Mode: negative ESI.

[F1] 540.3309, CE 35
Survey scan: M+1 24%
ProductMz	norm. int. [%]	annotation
481.3381	17.4
480.3079	100.0	C23H47NO7P- (loss of C2H4O2)
Annotation: The ion is C25H51NO9P-. Class: Glycerophospholipids. Estimated probability 0.99. RT = 5204 s

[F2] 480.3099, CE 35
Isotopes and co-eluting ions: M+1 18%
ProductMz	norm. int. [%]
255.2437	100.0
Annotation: Tentative composition C23H47NO7P-. This scan alone may not settle the call. Much of the strong signal is not assigned to this ion. RT = 5205 s

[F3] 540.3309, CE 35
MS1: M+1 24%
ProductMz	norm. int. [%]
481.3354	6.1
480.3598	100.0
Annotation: Tentative composition C25H51NO9P-. This scan alone may not settle the call. Much of the strong signal is not assigned to this ion. RT = 5207 s

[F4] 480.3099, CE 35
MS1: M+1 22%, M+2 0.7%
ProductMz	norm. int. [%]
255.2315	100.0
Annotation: Tentative composition C23H47NO7P-. This scan alone may not settle the call. RT = 5210 s

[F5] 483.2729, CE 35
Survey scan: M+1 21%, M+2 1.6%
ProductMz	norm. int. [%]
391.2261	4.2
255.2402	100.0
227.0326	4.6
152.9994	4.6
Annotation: The ion is C22H44O9P-. Much of the strong signal is not assigned to this ion. RT = 5216 s

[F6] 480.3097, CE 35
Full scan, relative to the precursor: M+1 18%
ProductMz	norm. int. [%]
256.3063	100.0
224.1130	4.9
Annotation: Tentative composition C23H47NO7P-. Much of the strong signal is not assigned to this ion. RT = 5219 s

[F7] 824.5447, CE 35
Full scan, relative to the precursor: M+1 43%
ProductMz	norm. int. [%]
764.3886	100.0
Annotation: Tentative composition C45H79NO10P-. Much of the strong signal is not assigned to this ion. RT = 5236 s

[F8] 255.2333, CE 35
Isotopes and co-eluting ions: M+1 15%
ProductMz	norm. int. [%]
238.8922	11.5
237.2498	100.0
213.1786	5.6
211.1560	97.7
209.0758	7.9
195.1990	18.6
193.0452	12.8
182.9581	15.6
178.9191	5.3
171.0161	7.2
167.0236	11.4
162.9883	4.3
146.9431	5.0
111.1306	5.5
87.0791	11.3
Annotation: Tentative composition C16H31O2-. This scan alone may not settle the call. Much of the strong signal is not assigned to this ion. RT = 5237 s

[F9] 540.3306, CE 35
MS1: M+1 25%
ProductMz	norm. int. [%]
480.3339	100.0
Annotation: Tentative composition C25H51NO9P-. This scan alone may not settle the call. RT = 5238 s

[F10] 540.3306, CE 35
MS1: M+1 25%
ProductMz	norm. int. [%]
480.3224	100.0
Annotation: Tentative composition C25H51NO9P-. This scan alone may not settle the call. Estimated probability 0.85. RT = 5241 s

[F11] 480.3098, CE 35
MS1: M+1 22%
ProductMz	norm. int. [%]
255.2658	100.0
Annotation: Tentative composition C23H47NO7P-. This scan alone may not settle the call. Much of the strong signal is not assigned to this ion. RT = 5241 s

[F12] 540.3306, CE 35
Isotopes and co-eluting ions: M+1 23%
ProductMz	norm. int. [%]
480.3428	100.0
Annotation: Tentative composition C25H51NO9P-. This scan alone may not settle the call. RT = 5244 s

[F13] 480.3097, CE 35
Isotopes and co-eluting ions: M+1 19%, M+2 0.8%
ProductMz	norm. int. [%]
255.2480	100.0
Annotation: Tentative composition C23H47NO7P-. This scan alone may not settle the call. Much of the strong signal is not assigned to this ion. RT = 5244 s

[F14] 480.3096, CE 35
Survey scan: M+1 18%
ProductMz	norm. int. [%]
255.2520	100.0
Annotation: Tentative composition C23H47NO7P-. Much of the strong signal is not assigned to this ion. RT = 5247 s

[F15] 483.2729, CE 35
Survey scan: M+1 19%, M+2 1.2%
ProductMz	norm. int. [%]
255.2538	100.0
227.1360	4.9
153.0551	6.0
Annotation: Tentative composition C22H44O9P-. This scan alone may not settle the call. Much of the strong signal is not assigned to this ion. RT = 5247 s

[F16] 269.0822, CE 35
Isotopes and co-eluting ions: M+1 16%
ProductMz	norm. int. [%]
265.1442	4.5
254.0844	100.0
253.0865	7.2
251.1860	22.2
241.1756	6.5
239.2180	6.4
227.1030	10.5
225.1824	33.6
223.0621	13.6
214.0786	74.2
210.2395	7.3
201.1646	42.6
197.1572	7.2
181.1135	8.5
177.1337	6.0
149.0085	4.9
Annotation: Tentative composition C16H13O4-. This scan alone may not settle the call. Much of the strong signal is not assigned to this ion. RT = 5251 s

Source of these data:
Listed for the study as a whole: Petroselinum crispum, blank sample
Mass spectrometer: LTQ-FT (Thermo Fisher Scientific)
Run details: organism: Petroselinum crispum; cultivar: Paramount; tissue: shoot
Project: LC-MS analysis of parsley
Repository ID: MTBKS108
